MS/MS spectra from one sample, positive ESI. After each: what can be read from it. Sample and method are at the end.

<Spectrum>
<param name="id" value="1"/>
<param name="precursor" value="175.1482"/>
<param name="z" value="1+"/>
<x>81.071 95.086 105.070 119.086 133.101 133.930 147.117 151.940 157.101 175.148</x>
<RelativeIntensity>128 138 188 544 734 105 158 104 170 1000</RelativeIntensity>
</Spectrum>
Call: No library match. Formula: undetermined. Low-mass fragments fit 147.117 C11H15+, 133.101 C10H13+, 119.086 C9H11+, 105.070 C8H9+, 95.086 C7H11+, 81.071 C6H9+. Retention 272 s.

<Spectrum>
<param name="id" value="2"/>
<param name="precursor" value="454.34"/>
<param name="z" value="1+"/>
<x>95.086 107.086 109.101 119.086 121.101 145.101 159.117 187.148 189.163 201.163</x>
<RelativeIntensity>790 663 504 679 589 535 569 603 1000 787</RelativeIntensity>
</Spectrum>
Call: Ion formula C30H45O3+; adduct and structure open. The selected precursor is its M+1 isotope peak. Retention 272 s.

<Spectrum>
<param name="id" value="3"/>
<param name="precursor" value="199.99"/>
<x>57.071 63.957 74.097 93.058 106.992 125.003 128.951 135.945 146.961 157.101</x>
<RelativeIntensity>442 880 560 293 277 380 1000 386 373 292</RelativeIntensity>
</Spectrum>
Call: Reads as iron adduct ion (FeC4H13O3Cl+). Retention 274 s.

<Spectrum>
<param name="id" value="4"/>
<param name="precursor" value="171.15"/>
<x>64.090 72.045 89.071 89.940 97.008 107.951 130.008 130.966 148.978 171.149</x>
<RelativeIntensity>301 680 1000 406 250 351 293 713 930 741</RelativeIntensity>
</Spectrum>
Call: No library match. Formula: undetermined. Low-mass fragments fit 89.071 C3H9N2O+, 72.045 C3H6NO+. Retention 276 s.

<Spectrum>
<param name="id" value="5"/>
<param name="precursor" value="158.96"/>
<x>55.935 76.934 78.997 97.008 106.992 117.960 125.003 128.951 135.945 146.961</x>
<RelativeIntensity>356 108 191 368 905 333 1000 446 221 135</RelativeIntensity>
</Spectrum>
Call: Reads as calcium adduct ion (CaC4H2NO2Na+). Retention 276 s.

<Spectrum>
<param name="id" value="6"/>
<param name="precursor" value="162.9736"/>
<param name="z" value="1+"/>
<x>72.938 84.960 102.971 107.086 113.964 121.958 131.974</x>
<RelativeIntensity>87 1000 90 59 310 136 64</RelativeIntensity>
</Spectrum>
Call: Reads as inorganic or metal-containing ion. Retention 277 s.

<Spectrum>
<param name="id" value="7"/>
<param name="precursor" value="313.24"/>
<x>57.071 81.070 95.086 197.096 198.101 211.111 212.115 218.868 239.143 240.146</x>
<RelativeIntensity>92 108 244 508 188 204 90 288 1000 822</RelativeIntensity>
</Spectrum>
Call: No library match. Formula: undetermined. Low-mass fragments fit 95.086 C7H11+, 81.070 C6H9+, 57.071 C4H9+. Retention 280 s.

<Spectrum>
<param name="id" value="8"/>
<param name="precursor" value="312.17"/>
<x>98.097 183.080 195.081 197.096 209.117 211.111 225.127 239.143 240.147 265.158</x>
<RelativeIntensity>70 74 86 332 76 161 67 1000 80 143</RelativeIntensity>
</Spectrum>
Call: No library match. Formula: undetermined. Low-mass fragments fit 98.097 C6H12N+. Retention 281 s.

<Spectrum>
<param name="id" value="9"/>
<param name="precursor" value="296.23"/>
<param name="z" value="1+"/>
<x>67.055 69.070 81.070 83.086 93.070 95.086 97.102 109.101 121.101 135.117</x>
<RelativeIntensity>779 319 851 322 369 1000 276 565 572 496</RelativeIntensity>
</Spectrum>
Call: Ion formula C18H31O3+; adduct and structure open. The selected precursor is its M+1 isotope peak. Retention 281 s.

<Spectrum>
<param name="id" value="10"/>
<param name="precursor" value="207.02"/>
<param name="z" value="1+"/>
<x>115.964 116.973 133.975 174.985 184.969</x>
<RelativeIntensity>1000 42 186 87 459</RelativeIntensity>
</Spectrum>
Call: Reads as inorganic or metal-containing ion. Retention 283 s.

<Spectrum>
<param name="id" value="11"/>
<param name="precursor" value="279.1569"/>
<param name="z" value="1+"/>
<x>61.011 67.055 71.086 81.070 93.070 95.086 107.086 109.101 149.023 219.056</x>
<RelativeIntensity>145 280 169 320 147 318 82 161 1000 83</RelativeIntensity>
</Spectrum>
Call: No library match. Formula: undetermined. Low-mass fragments fit 109.101 C8H13+, 107.086 C8H11+, 95.086 C7H11+, 93.070 C7H9+, 81.070 C6H9+, 71.086 C5H11+, 67.055 C5H7+. Retention 284 s.

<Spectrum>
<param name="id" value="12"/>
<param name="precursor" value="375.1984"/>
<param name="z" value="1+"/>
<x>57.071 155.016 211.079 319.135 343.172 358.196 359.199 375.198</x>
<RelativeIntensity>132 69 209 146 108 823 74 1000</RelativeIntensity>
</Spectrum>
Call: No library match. Formula: undetermined. Low-mass fragments fit 57.071 C4H9+. Retention 285 s.

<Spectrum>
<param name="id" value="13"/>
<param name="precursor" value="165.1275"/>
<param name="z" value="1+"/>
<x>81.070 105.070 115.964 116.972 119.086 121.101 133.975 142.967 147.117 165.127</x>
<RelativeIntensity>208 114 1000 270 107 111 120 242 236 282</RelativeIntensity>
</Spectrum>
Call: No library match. Formula: undetermined. Low-mass fragments fit 147.117 C11H15+, 119.086 C9H11+, 105.070 C8H9+, 81.070 C6H9+. Retention 285 s.

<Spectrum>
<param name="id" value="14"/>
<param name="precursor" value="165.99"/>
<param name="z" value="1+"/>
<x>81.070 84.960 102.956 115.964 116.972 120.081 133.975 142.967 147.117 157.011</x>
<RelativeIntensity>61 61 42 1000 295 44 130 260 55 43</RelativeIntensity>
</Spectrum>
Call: Reads as inorganic or metal-containing ion. Retention 285 s.

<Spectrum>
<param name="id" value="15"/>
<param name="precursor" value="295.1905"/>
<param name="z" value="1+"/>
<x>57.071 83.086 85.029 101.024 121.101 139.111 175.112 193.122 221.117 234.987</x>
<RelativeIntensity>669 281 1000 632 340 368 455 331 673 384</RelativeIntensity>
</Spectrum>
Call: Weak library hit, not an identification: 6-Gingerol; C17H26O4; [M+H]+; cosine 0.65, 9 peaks. Formula: undetermined. Low-mass fragments fit 101.024 C4H5O3+, 85.029 C4H5O2+, 83.086 C6H11+, 57.071 C4H9+. Retention 286 s.

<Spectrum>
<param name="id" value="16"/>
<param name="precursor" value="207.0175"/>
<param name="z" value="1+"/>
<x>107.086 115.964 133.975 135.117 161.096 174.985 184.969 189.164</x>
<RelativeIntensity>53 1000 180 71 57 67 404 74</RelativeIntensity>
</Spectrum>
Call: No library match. Formula: undetermined. Retention 287 s.

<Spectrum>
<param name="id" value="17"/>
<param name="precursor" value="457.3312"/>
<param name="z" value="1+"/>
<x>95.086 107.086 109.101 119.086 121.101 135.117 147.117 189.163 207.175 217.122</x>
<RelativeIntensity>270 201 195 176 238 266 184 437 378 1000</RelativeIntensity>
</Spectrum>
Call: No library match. Formula: undetermined. Low-mass fragments fit 147.117 C11H15+, 135.117 C10H15+, 119.086 C9H11+, 109.101 C8H13+, 107.086 C8H11+, 95.086 C7H11+. Retention 287 s.

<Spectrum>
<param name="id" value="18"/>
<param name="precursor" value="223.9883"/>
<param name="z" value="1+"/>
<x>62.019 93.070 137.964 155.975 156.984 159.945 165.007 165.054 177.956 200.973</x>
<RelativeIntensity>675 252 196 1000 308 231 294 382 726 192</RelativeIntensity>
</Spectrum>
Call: Reads as inorganic or metal-containing ion. Retention 289 s.

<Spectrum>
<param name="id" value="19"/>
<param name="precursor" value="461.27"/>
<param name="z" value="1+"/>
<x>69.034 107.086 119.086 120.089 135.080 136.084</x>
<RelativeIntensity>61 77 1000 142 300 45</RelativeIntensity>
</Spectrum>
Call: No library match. Formula: undetermined. Low-mass fragments fit 135.080 C9H11O+, 119.086 C9H11+, 107.086 C8H11+, 69.034 C4H5O+. Retention 290 s.

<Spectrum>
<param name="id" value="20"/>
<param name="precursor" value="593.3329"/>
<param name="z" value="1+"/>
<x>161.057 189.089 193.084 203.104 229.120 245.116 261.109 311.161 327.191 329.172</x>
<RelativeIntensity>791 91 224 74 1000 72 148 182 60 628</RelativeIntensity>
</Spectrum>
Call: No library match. Formula: undetermined. Retention 294 s.

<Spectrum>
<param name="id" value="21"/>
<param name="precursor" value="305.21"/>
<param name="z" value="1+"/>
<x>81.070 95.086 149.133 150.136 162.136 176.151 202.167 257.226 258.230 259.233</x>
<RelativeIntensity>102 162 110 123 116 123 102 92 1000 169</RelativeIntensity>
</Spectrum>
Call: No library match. Formula: undetermined. Low-mass fragments fit 149.133 C11H17+, 95.086 C7H11+, 81.070 C6H9+. Retention 294 s.

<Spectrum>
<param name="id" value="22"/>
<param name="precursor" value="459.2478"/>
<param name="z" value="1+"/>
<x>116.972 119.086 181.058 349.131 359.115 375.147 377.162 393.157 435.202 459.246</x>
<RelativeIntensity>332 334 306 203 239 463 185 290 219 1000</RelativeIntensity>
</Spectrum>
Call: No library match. Formula: undetermined. Low-mass fragments fit 119.086 C9H11+. Retention 294 s.

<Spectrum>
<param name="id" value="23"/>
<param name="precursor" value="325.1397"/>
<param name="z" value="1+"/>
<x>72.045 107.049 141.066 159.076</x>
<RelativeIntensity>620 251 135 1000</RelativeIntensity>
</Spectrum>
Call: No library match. Formula: undetermined. Low-mass fragments fit 159.076 C6H11N2O3+, 141.066 C6H9N2O2+, 107.049 C7H7O+, 72.045 C3H6NO+. Retention 295 s.

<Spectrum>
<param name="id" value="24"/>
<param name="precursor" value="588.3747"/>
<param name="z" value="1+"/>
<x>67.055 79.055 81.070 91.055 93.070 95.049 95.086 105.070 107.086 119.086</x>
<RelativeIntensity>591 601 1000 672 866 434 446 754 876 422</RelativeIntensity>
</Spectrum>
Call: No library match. Formula: undetermined. Low-mass fragments fit 119.086 C9H11+, 107.086 C8H11+, 105.070 C8H9+, 95.086 C7H11+, 95.049 C6H7O+, 93.070 C7H9+, 91.055 C7H7+, 81.070 C6H9+, 79.055 C6H7+, 67.055 C5H7+. Retention 295 s.

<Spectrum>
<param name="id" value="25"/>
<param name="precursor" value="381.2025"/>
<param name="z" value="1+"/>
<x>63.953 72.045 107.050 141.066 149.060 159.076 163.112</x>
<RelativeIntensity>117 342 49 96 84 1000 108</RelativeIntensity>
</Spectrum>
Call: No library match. Formula: undetermined. Low-mass fragments fit 163.112 C11H15O+, 159.076 C6H11N2O3+, 141.066 C6H9N2O2+, 72.045 C3H6NO+. Retention 295 s.

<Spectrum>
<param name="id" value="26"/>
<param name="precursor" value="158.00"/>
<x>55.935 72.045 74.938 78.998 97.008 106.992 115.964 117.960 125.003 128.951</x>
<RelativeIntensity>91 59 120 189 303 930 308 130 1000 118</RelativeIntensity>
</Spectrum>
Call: Reads as inorganic or metal-containing ion. This scan alone may not settle the call. Retention 295 s.

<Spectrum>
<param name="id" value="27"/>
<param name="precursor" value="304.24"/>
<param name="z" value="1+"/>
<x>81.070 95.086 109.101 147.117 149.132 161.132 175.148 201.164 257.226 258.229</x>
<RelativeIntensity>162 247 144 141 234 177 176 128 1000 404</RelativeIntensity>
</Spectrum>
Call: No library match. Formula: undetermined. Low-mass fragments fit 161.132 C12H17+, 149.132 C11H17+, 147.117 C11H15+, 109.101 C8H13+, 95.086 C7H11+, 81.070 C6H9+. Retention 297 s.

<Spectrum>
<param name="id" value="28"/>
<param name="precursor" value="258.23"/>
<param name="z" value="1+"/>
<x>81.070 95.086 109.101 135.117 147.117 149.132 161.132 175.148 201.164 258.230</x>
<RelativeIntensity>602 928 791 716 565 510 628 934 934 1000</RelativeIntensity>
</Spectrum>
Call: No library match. Formula: undetermined. Retention 297 s.

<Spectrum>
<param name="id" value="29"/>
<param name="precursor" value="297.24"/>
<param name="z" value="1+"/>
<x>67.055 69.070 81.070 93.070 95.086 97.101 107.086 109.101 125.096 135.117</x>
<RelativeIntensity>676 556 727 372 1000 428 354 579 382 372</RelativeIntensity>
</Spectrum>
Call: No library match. Formula: undetermined. Low-mass fragments fit 97.101 C7H13+, 95.086 C7H11+, 93.070 C7H9+, 81.070 C6H9+, 69.070 C5H9+, 67.055 C5H7+. Retention 298 s.

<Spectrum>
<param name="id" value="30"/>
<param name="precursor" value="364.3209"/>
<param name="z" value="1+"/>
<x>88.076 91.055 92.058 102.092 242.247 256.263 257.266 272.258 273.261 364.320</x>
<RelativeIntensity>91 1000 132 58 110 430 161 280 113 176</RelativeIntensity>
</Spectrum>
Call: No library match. Formula: undetermined. Low-mass fragments fit 102.092 C5H12NO+, 91.055 C7H7+, 88.076 C4H10NO+. Retention 301 s.

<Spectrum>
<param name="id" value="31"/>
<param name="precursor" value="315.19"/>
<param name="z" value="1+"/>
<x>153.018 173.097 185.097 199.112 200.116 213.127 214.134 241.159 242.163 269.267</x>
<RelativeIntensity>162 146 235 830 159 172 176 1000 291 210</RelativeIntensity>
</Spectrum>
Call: Reads as calcium adduct ion (CaC15H33NOS+). Retention 302 s.

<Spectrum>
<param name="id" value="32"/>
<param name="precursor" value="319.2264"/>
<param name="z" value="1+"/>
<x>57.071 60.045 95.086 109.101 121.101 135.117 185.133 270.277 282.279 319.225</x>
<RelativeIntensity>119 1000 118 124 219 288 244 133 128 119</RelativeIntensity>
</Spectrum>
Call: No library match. Formula: undetermined. Low-mass fragments fit 135.117 C10H15+, 109.101 C8H13+, 95.086 C7H11+, 60.045 C2H6NO+, 57.071 C4H9+. Retention 302 s.

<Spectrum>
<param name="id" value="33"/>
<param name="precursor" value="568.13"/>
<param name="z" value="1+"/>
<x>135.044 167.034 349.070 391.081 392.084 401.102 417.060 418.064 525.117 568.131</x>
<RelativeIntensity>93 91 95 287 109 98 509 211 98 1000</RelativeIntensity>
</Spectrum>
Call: Ion C32H23O10+, likely [M+H]+ of C32H22O10; structure open. The selected precursor is its M+1 isotope peak. Retention 303 s.

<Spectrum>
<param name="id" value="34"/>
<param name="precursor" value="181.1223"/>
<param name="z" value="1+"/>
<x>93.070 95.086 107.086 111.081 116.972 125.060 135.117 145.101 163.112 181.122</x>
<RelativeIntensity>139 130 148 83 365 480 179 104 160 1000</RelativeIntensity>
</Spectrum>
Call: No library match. Formula: undetermined. Low-mass fragments fit 163.112 C11H15O+, 135.117 C10H15+, 125.060 C7H9O2+, 111.081 C7H11O+, 107.086 C8H11+, 95.086 C7H11+, 93.070 C7H9+. Retention 305 s.

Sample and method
Species: Euphorbiaceae
Mass spectrometer: Q-Exactive Plus
Preparation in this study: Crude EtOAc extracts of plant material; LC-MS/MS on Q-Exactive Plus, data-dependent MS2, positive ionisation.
Run details: material: plant crude extract; setting: New Caledonia; method: Q-Exactive Plus, ddMS2, positive mode; extract: ethyl acetate
Data set: New Caledonian Euphorbiaceae part2
MassIVE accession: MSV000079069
